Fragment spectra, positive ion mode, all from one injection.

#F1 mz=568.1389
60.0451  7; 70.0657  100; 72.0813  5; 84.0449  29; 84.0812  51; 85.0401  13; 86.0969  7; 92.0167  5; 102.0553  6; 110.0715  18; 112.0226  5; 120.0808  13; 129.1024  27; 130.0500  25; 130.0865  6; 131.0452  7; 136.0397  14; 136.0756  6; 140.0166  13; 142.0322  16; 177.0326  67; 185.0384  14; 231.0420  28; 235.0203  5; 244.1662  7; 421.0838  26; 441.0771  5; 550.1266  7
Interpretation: By mass alone: 130.0500 C5H8NO3+, 120.0808 C8H10N+, 102.0553 C4H8NO2+, 86.0969 C5H12N+, 85.0401 C3H5N2O+, 84.0812 C5H10N+, 84.0449 C4H6NO+, 72.0813 C4H10N+, 70.0657 C4H8N+, 60.0451 C2H6NO+. Candidate ion formulas, none certain: C24H24F2N3O11+, score 0.17; C27H26N3O9S+, score 0.15; C21H25F3N3O12+, score 0.14. Elutes at 0.7 min.

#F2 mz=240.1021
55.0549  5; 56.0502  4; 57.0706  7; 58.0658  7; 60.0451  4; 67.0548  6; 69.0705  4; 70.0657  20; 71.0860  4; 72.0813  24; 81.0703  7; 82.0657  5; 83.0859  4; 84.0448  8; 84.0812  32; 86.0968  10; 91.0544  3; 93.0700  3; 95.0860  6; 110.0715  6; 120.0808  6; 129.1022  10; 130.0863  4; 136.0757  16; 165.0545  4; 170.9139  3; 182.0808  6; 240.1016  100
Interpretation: Candidate ion formulas, none certain: C15H14NO2+, score 0.85. Top candidate: [M+H]+ of C15H13NO2. Under C15H14NO2+: fragments: 136.0757 C8H10NO+, 120.0808 C8H10N+, 93.0700 C7H9+, 91.0544 C7H7+, 84.0448 C4H6NO+, 82.0657 C5H8N+, 81.0703 C6H9+, 70.0657 C4H8N+, 69.0705 C5H9+, 67.0548 C5H7+, 60.0451 C2H6NO+, 58.0658 C3H8N+, 56.0502 C3H6N+, 55.0549 C4H7+. Elutes at 0.6 min.

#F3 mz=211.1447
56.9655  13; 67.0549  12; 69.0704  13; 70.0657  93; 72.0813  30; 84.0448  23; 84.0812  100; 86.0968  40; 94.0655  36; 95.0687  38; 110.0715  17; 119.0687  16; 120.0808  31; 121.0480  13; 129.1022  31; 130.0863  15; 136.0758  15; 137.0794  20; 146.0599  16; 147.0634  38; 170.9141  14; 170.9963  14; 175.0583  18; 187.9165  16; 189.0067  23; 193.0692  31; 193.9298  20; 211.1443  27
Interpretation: Best ion formula, uncertain: C11H19N2O2+. Estimated probability 0.88. Elutes at 0.5 min.
Peaks:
211.1443 C11H19N2O2+ (precursor)
136.0758 C8H10NO+
130.0863 C6H12NO2+
129.1022 C6H13N2O+
120.0808 C8H10N+
94.0655 C6H8N+
86.0968 C5H12N+
84.0812 C5H10N+
84.0448 C4H6NO+
72.0813 C4H10N+
70.0657 C4H8N+
69.0704 C5H9+
67.0549 C5H7+

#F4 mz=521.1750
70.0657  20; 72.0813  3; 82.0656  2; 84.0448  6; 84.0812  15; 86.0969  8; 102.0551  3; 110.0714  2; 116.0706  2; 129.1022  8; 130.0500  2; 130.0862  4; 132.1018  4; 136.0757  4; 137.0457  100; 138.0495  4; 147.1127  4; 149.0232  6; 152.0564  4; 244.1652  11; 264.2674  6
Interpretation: By mass alone: 86.0969 C5H12N+, 84.0812 C5H10N+, 84.0448 C4H6NO+, 70.0657 C4H8N+. Elutes at 0.4 min.

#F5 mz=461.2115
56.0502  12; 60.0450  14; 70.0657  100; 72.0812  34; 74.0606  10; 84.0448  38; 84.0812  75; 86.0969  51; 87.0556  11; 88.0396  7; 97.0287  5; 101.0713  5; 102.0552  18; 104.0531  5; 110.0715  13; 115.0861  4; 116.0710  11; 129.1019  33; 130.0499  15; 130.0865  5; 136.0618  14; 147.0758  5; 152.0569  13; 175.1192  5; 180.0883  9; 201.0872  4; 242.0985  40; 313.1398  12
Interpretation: [2M+Na]+ of C9H17NO5; best candidate, uncertain: pantothenic acid, CC(C)(CO)C(O)C(=O)NCCC(=O)O. Another ion of the same compound would help confirm this. Estimated probability 0.51. Elutes at 0.8 min.
Peaks:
201.0872 C8H13N2O4+
147.0758 C5H11N2O3+
130.0865 C6H12NO2+
130.0499 C5H8NO3+
129.1019 C6H13N2O+
116.0710 C5H10NO2+
115.0861 C5H11N2O+
102.0552 C4H8NO2+
101.0713 C4H9N2O+
97.0287 C5H5O2+
88.0396 C3H6NO2+
87.0556 C3H7N2O+
86.0969 C5H12N+
84.0812 C5H10N+
84.0448 C4H6NO+
74.0606 C3H8NO+
72.0812 C4H10N+
70.0657 C4H8N+
60.0450 C2H6NO+
56.0502 C3H6N+

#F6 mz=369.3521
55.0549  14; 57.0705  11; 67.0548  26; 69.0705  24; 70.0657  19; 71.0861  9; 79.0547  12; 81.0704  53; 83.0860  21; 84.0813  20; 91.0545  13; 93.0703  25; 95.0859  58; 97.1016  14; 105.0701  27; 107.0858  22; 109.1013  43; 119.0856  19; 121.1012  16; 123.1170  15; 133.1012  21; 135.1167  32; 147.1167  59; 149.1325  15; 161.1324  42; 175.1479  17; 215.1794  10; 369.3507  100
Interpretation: By mass alone: 161.1324 C12H17+, 149.1325 C11H17+, 147.1167 C11H15+, 135.1167 C10H15+, 133.1012 C10H13+, 123.1170 C9H15+, 121.1012 C9H13+, 119.0856 C9H11+, 109.1013 C8H13+, 107.0858 C8H11+, 105.0701 C8H9+, 97.1016 C7H13+, 95.0859 C7H11+, 93.0703 C7H9+, 91.0545 C7H7+, 84.0813 C5H10N+, 83.0860 C6H11+, 81.0704 C6H9+, 79.0547 C6H7+, 71.0861 C5H11+, 70.0657 C4H8N+, 69.0705 C5H9+, 67.0548 C5H7+, 57.0705 C4H9+, 55.0549 C4H7+. Elutes at 0.7 min.

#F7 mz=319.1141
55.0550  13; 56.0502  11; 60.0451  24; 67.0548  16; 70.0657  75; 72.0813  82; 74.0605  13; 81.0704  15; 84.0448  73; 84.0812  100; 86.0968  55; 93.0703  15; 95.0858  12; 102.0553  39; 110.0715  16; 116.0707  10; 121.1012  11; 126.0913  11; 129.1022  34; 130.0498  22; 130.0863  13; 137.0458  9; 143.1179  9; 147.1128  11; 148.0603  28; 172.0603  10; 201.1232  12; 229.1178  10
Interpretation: Candidate ion formulas, none certain: C12H19N2O8+, score 0.81. Top candidate: [M+H]+ of C12H18N2O8. Under C12H19N2O8+: fragments: 229.1178 C10H17N2O4+, 201.1232 C9H17N2O3+, 172.0603 C7H10NO4+, 148.0603 C5H10NO4+, 147.1128 C6H15N2O2+, 143.1179 C7H15N2O+, 130.0863 C6H12NO2+, 130.0498 C5H8NO3+, 129.1022 C6H13N2O+, 126.0913 C7H12NO+, 121.1012 C9H13+, 116.0707 C5H10NO2+, 102.0553 C4H8NO2+, 95.0858 C7H11+, 93.0703 C7H9+, 86.0968 C5H12N+, 84.0812 C5H10N+, 84.0448 C4H6NO+, 81.0704 C6H9+, 74.0605 C3H8NO+, 72.0813 C4H10N+, 70.0657 C4H8N+, 67.0548 C5H7+, 60.0451 C2H6NO+, 56.0502 C3H6N+, 55.0550 C4H7+. Elutes at 0.5 min.

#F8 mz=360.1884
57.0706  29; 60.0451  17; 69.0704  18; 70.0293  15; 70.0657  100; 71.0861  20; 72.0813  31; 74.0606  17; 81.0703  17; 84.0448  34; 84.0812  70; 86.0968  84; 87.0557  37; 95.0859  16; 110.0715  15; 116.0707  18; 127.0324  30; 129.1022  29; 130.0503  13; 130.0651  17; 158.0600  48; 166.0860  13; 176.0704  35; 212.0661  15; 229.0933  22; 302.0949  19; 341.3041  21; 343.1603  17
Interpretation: Best ion formula, uncertain: C14H26N5O6+. Estimated probability 0.67. Elutes at 0.7 min.
Peaks:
343.1603 C14H23N4O6+
229.0933 C8H13N4O4+
212.0661 C8H10N3O4+
176.0704 C10H10NO2+
166.0860 C9H12NO2+
158.0600 C10H8NO+
130.0651 C9H8N+
130.0503 C5H8NO3+
129.1022 C6H13N2O+
116.0707 C5H10NO2+
110.0715 C5H8N3+
95.0859 C7H11+
87.0557 C3H7N2O+
86.0968 C5H12N+
84.0812 C5H10N+
84.0448 C4H6NO+
81.0703 C6H9+
74.0606 C3H8NO+
72.0813 C4H10N+
71.0861 C5H11+
70.0657 C4H8N+
70.0293 C3H4NO+
69.0704 C5H9+
60.0451 C2H6NO+
57.0706 C4H9+
Chance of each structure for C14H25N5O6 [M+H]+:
Asn-Asn-Ile, CCC(C)C(NC(=O)C(CC(N)=O)NC(=O)C(N)CC(N)=O)C(=O)O: 0.15
other: 0.85

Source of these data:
MS platform: Q Exactive Plus
Preparation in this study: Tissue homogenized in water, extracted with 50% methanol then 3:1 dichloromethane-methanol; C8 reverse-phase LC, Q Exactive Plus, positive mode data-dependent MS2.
Run type: pooled QC
Method: C8 reverse phase, positive mode ddMS2, Q Exactive Plus
Study: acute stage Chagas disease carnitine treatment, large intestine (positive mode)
